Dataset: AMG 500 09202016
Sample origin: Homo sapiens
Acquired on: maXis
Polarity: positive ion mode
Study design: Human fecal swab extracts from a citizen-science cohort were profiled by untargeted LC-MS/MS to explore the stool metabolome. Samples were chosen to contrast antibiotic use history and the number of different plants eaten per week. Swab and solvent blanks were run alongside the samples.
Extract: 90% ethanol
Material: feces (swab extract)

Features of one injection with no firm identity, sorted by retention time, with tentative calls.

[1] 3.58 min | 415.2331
79.054 = 26 [C6H7+]
81.070 = 18 [C6H9+]
85.065 = 12 [C5H9O+]
91.053 = 32 [C7H7+]
93.070 = 17 [C7H9+]
95.085 = 11 [C7H11+]
97.064 = 12 [C6H9O+]
105.071 = 11 [C8H9+]
107.088 = 12
119.085 = 40 [C9H11+]
121.101 = 15 [C9H13+]
131.087 = 17 [C10H11+]
133.101 = 29 [C10H13+]
144.137 = 9
145.102 = 18 [C11H13+]
147.117 = 37 [C11H15+]
159.117 = 10 [C12H15+]
161.131 = 16
171.008 = 10
173.134 = 21 [C13H17+]
175.148 = 100 [C13H19+]
176.149 = 13
185.018 = 9
201.168 = 9
215.182 = 16 [C16H23+]
233.187 = 14
235.170 = 13 [C15H23O2+]
255.207 = 15
273.222 = 17 [C19H29O+]
293.207 = 13
377.296 = 10
397.309 = 9
398.342 = 25
399.346 = 11
413.266 = 50
413.322 = 16
Best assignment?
C21H35O8+; most likely C21H34O8 as [M+H]+. No structure assigned.

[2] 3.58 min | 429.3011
89.059 = 38
93.072 = 58 [C7H9+]
95.083 = 24
117.070 = 40 [C9H9+]
119.088 = 40
121.065 = 100 [C8H9O+]
121.105 = 34
135.119 = 52
143.085 = 30 [C11H11+]
145.100 = 33 [C11H13+]
147.119 = 54
149.131 = 29 [C11H17+]
151.071 = 23
157.107 = 36
159.114 = 23
171.077 = 21
173.097 = 42 [C12H13O+]
173.131 = 22
187.146 = 50
191.186 = 23
193.196 = 26 [C14H25+]
197.132 = 20 [C15H17+]
214.132 = 20
241.141 = 23
247.170 = 24 [C16H23O2+]
249.183 = 48 [C16H25O2+]
253.194 = 49 [C19H25+]
269.188 = 52 [C19H25O+]
271.206 = 87 [C19H27O+]
283.204 = 21 [C20H27O+]
309.246 = 23 [C19H33O3+]
323.260 = 23 [C20H35O3+]
365.299 = 26
411.304 = 20
412.321 = 36
427.301 = 37
What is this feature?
Tentative composition C27H41O4+.

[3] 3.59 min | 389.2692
95.086 = 4
105.068 = 4
107.085 = 4
109.100 = 5 [C8H13+]
119.086 = 6 [C9H11+]
121.102 = 5 [C9H13+]
133.100 = 6 [C10H13+]
135.118 = 5 [C10H15+]
145.101 = 10 [C11H13+]
147.117 = 19 [C11H15+]
149.132 = 5 [C11H17+]
157.103 = 4 [C12H13+]
159.118 = 5 [C12H15+]
161.133 = 5 [C12H17+]
171.117 = 4 [C13H15+]
173.133 = 4 [C13H17+]
183.118 = 4 [C14H15+]
185.133 = 6 [C14H17+]
197.133 = 4
199.148 = 9 [C15H19+]
211.148 = 4 [C16H19+]
213.166 = 7 [C16H21+]
215.182 = 4
231.173 = 5 [C16H23O+]
307.241 = 6 [C23H31+]
309.259 = 11 [C23H33+]
325.254 = 73 [C23H33O+]
326.256 = 20
335.238 = 9 [C24H31O+]
353.248 = 31 [C24H33O2+]
354.257 = 7
355.262 = 8
371.259 = 100 [C24H35O3+]
372.261 = 18
373.272 = 5
389.270 = 8 [C24H37O4+ precursor]
What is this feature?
Tentatively 3,12-Diketocholanic acid, CC(CCC(=O)O)C1CCC2C3CCC4CC(=O)CCC4(C)C3CC(=O)C12C or a related isomer (C24H36O4, [M+H]+). Likely class: Steroids and steroid derivatives.
Structure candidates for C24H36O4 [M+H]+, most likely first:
- 3,12-Diketocholanic acid, CC(CCC(=O)O)C1CCC2C3CCC4CC(=O)CCC4(C)C3CC(=O)C12C, p=32%
- 7,12-Dioxo-5beta-cholan-24-oic acid, CC(CCC(=O)O)C1CCC2C3C(=O)CC4CCCCC4(C)C3CC(=O)C12C, p=5%
- none of these, p=63%
